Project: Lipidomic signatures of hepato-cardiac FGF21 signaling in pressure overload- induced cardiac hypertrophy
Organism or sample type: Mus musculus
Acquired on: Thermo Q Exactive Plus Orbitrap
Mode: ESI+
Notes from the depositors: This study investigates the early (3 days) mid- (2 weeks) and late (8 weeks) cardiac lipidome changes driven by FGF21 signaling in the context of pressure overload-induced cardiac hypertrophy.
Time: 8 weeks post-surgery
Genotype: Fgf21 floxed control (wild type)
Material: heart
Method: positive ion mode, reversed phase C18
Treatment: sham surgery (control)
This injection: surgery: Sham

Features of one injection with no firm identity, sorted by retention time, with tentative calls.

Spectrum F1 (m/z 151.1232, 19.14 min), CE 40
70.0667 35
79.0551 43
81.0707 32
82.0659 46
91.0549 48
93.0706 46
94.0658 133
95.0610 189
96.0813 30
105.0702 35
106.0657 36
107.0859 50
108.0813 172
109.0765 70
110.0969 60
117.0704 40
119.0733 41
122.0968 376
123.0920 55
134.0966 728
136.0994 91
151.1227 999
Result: Likely formula C9H14N2 ([M+H]+, ion C9H15N2+).
Peaks:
  m/z 151.1227 precursor
  m/z 123.0920 C7H11N2+ (loss of C2H4)
  m/z 110.0969 C7H12N+ (loss of C2H3N)
  m/z 109.0765 C6H9N2+ (loss of C3H6)
  m/z 108.0813 C7H10N+ (loss of C2H5N)
  m/z 107.0859 C8H11+ (loss of CH4N2)
  m/z 106.0657 C7H8N+ (loss of C2H7N)
  m/z 105.0702 C8H9+ (loss of CH6N2)
  m/z 96.0813 C6H10N+ (loss of C3H5N)
  m/z 95.0610 C5H7N2+ (loss of C4H8)
  m/z 94.0658 C6H8N+ (loss of C3H7N)
  m/z 93.0706 C7H9+ (loss of C2H6N2)
  m/z 91.0549 C7H7+ (loss of C2H8N2)
  m/z 82.0659 C5H8N+ (loss of C4H7N)
  m/z 81.0707 C6H9+ (loss of C3H6N2)
  m/z 79.0551 C6H7+ (loss of C3H8N2)

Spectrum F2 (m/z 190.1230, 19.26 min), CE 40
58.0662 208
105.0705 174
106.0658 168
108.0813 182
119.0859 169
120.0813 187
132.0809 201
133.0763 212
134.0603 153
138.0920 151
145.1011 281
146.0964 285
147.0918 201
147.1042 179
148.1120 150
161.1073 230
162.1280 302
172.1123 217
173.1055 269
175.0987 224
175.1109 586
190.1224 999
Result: Best ion formula, uncertain: C12H16NO+. The call may need more than this one scan. The spectrum may be mixed.
Peaks:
  m/z 190.1224 precursor
  m/z 172.1123 C12H14N+ (loss of H2O)
  m/z 162.1280 C11H16N+ (loss of CO)
  m/z 148.1120 C10H14N+ (loss of C2H2O)
  m/z 147.1042 C10H13N+•
  m/z 146.0964 C10H12N+ (loss of C2H4O)
  m/z 145.1011 C11H13+ (loss of CH3NO)
  m/z 138.0920 C8H12NO+ (loss of C4H4)
  m/z 134.0603 C8H8NO+ (loss of C4H8)
  m/z 132.0809 C9H10N+ (loss of C3H6O)
  m/z 119.0859 C9H11+ (loss of C3H5NO)
  m/z 108.0813 C7H10N+ (loss of C5H6O)
  m/z 106.0658 C7H8N+ (loss of C5H8O)
  m/z 105.0705 C8H9+ (loss of C4H7NO)
  m/z 58.0662 C3H8N+

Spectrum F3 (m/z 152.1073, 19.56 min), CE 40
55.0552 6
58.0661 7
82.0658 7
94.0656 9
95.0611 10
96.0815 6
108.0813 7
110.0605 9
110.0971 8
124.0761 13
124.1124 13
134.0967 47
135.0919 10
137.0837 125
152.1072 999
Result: Likely formula C9H13NO ([M+H]+, ion C9H14NO+).
Peaks:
  m/z 152.1072 precursor
  m/z 137.0837 C8H11NO+•
  m/z 124.1124 C8H14N+ (loss of CO)
  m/z 124.0761 C7H10NO+ (loss of C2H4)
  m/z 110.0971 C7H12N+ (loss of C2H2O)
  m/z 110.0605 C6H8NO+ (loss of C3H6)
  m/z 108.0813 C7H10N+ (loss of C2H4O)
  m/z 96.0815 C6H10N+ (loss of C3H4O)
  m/z 94.0656 C6H8N+ (loss of C3H6O)
  m/z 82.0658 C5H8N+ (loss of C4H6O)
  m/z 58.0661 C3H8N+ (loss of C6H6O)
  m/z 55.0552 C4H7+ (loss of C5H7NO)
